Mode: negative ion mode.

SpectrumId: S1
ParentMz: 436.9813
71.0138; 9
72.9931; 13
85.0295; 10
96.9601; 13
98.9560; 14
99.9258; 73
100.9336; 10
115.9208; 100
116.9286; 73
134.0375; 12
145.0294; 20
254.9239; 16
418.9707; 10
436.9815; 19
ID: Likely inorganic or metal-containing ion. (p = 0.65). Collision energy 27.5.

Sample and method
Organism listed for the study: Begonia cucullata
Instrument: Q Exactive
Title: Reference metabolome of Begonia cucullata, several tissues, redundant spectra removed
